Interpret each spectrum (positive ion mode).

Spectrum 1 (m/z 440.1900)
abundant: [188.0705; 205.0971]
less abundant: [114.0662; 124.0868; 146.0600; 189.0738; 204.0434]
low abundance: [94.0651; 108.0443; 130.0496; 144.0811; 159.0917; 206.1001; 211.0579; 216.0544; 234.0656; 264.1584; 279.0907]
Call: Small ions: 124.0868 C6H10N3+, 114.0662 C4H8N3O+. No confident formula. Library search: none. tR 0.9 min.

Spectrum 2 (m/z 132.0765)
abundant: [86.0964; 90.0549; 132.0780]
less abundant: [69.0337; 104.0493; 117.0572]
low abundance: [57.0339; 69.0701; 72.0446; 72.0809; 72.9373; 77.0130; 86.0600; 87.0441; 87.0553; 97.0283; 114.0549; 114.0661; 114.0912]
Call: [M+H]+ of C4H9N3O2; probably Creatine, CN(CC(=O)O)C(=N)N or a near isomer. Confidence 0.89. tR 0.9 min.
Candidates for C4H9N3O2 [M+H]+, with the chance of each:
46% Creatine, CN(CC(=O)O)C(=N)N
54% other

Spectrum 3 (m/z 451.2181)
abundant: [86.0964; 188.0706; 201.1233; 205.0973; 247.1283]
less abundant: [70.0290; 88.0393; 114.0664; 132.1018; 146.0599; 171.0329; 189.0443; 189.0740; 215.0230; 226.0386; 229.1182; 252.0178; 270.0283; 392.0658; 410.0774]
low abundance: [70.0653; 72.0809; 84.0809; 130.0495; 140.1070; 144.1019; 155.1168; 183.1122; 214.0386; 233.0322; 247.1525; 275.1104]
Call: Small ions: 132.1018 C6H14NO2+, 86.0964 C5H12N+, 70.0290 C3H4NO+. Commonly read as 86.0964 (leucine or isoleucine immonium), though other structures fit. Candidate ion formulas, none certain: C21H31N4O7+ (79% of fragment height). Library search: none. tR 0.8 min.

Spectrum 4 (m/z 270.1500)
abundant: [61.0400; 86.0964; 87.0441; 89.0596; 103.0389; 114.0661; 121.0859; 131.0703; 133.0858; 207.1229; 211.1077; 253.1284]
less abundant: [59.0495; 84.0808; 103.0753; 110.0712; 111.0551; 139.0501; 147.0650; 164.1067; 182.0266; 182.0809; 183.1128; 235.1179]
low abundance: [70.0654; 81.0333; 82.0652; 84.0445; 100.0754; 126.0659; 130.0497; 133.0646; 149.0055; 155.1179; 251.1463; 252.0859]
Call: Small ions: 133.0858 C6H13O3+, 89.0596 C4H9O2+, 86.0964 C5H12N+. Commonly read as 133.0858 (polyethylene glycol unit), 89.0596 (polyethylene glycol unit), 86.0964 (leucine or isoleucine immonium), though other structures fit. No confident formula. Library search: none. tR 0.9 min.

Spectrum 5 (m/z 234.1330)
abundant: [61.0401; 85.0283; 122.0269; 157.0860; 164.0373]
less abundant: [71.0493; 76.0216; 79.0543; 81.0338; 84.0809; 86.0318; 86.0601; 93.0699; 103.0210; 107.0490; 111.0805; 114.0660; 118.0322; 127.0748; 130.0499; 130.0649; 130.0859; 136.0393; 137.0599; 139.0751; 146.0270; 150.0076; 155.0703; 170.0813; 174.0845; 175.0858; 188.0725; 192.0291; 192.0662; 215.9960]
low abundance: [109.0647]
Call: Ion formula C10H20NO5+; adduct and structure open. A better scan would help confirm this. Much of the strong signal is not assigned to this ion. tR 0.9 min.

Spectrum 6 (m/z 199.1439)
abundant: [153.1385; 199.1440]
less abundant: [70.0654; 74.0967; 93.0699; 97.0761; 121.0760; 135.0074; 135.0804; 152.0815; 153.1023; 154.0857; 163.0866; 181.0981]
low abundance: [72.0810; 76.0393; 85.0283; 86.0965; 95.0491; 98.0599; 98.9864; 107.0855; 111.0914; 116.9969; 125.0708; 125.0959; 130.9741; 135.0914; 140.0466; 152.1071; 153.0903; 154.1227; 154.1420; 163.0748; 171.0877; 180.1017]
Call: Losses from the precursor: C2H7N to 154.0857, CH2O2 to 153.1385, C2H6O to 153.1023. Ion formula C10H19N2O2+; adduct and structure open. Confidence 0.94. tR 1.0 min.
Candidates, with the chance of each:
30% Homoveratrylamine, COc1ccc(CCN)cc1OC as [M+NH4]+
15% 2-(3-cyanopropylamino)-4-methylpentanoic acid, CC(C)CC(NCCCC#N)C(=O)O as [M+H]+
55% other

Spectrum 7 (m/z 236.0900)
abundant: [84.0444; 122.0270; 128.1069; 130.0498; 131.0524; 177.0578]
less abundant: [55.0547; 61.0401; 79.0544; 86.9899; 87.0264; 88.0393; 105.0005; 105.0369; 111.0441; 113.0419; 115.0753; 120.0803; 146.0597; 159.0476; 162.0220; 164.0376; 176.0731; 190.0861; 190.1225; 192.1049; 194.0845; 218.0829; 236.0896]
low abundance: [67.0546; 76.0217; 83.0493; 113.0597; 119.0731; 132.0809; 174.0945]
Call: Main product ions: 130.0498 C5H8NO3+, 84.0444 C4H6NO+. Ion formula probably C12H14NO4+. Much of the strong signal is not assigned to this ion. tR 0.9 min.

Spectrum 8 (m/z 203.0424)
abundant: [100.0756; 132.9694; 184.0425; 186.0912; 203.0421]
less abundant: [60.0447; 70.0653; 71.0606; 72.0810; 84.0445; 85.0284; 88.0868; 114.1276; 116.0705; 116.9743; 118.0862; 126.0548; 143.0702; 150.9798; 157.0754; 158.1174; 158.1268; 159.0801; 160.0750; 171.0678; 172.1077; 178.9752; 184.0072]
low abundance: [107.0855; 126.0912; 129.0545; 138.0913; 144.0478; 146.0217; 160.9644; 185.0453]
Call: Small ions: 126.0548 C6H8NO2+, 85.0284 C4H5O2+, 60.0447 C2H6NO+. No confident formula. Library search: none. tR 0.9 min.

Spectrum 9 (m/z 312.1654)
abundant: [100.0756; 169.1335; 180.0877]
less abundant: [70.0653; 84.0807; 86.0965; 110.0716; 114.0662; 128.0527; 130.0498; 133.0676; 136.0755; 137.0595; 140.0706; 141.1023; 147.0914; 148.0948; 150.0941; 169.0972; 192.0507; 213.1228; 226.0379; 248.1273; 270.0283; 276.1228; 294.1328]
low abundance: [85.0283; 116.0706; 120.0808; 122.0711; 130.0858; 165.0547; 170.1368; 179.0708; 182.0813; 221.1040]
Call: Ion formula probably C12H26NO8+. A better scan would help confirm this. tR 0.9 min.

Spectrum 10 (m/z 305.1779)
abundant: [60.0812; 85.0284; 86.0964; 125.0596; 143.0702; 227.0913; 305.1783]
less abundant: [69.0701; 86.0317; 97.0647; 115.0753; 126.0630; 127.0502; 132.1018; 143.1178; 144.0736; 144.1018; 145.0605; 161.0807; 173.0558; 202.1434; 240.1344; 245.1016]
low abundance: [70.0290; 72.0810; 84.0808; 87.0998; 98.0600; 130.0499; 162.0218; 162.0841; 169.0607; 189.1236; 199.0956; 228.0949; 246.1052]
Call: Small ions: 143.0702 C7H11O3+, 86.0964 C5H12N+, 85.0284 C4H5O2+. Commonly read as 86.0964 (leucine or isoleucine immonium), 85.0284 (the acylcarnitine marker), though other structures fit. No confident formula. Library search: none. tR 0.9 min.

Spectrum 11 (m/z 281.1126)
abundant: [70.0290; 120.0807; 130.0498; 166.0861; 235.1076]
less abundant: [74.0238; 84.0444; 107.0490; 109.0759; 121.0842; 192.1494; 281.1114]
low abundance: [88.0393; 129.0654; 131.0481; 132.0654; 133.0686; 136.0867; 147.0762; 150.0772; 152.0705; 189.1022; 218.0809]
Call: Losses from the precursor: CH2O2 to 235.1076. [M+H]+ of C13H16N2O5; best candidate, uncertain: beta-aspartyl-phenylalanine, NC(CC(=O)NC(Cc1ccccc1)C(=O)O)C(=O)O. Confidence 0.59. tR 0.9 min.
Candidates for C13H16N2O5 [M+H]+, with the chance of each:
59% beta-aspartyl-phenylalanine, NC(CC(=O)NC(Cc1ccccc1)C(=O)O)C(=O)O
5% Asp-Phe, NC(CC(=O)O)C(=O)NC(Cc1ccccc1)C(=O)O
36% other

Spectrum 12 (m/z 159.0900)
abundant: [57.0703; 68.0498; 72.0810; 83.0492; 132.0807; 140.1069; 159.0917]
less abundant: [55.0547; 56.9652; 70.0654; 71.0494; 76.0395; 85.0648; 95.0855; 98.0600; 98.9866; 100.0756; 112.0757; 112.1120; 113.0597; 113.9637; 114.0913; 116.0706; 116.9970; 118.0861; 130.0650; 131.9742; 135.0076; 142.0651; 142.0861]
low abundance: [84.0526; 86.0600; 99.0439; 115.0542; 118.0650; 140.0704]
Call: Fragments: 142.0651 C10H8N+, 132.0807 C9H10N+, 130.0650 C9H8N+, 70.0654 C4H8N+, 68.0498 C4H6N+, 55.0547 C4H7+. Ion C10H11N2+, likely [M+H]+ of C10H10N2; structure open. tR 1.0 min.

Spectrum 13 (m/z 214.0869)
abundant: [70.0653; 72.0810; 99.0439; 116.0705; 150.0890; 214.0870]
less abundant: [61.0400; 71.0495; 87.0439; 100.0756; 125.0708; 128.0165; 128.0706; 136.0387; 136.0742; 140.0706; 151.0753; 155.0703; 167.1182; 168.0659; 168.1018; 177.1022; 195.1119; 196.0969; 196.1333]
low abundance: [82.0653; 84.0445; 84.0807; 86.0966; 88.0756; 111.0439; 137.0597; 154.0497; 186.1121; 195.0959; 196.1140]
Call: Ion formula probably C8H17NNaO2S+. This ion alone may not settle the call. Confidence 0.70. tR 0.9 min.

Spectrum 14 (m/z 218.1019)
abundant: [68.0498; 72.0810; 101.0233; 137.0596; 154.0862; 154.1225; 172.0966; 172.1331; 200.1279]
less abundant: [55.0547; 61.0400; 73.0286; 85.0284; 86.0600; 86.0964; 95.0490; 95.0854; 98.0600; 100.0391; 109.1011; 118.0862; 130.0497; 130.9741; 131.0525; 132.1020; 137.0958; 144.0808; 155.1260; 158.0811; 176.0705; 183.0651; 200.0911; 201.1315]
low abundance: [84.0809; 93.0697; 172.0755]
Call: Losses from the precursor: H2O + NH3 to 183.0651, CH2O2 to 172.0966, CH2O2 + H2O to 154.0862, C5H8O4 to 86.0600. Main product ions: 137.0596 C8H9O2+, 72.0810 C4H10N+. [M+H]+ of C9H15NO5; best candidate, uncertain: 2-(3-carboxypropanoylamino)-3-methylbutanoic acid, CC(C)C(NC(=O)CCC(=O)O)C(=O)O. Confidence 0.66. tR 1.0 min.
Candidates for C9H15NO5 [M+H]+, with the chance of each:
66% 2-(3-carboxypropanoylamino)-3-methylbutanoic acid, CC(C)C(NC(=O)CCC(=O)O)C(=O)O
4% N-(3-carboxypropanoyl)-norvaline, CCCC(NC(=O)CCC(=O)O)C(=O)O
30% other

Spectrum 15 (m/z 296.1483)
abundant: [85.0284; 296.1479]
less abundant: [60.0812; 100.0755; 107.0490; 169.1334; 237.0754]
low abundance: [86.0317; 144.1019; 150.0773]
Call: Ion C15H22NO5+, likely [M+H]+ of C15H21NO5; structure open. Confidence 0.86. tR 0.8 min.
Candidates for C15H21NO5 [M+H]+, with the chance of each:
26% 4-hydroxyphenylacetoylcarnitine, C[N+](C)(C)CC(CC(=O)[O-])OC(=O)Cc1ccc(O)cc1
74% other

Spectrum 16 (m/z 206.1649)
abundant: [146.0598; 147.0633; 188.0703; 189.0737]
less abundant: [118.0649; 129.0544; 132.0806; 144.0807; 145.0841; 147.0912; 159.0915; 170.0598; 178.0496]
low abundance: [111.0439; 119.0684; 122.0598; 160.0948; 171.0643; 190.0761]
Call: Ion formula probably C12H20N3+. A better scan would help confirm this. Much of the strong signal is not assigned to this ion. tR 0.9 min.

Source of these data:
Species: Homo sapiens
Instrument: Q Exactive
Study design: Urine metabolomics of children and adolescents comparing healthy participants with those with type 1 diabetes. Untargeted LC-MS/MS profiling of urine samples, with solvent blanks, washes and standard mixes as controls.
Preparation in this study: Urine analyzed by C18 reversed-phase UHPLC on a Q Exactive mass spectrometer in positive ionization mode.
Method: C18 RP-UHPLC positive mode, Q Exactive
Material: urine
Clinical group: healthy
Title: SEED Grants - - Urine
Repository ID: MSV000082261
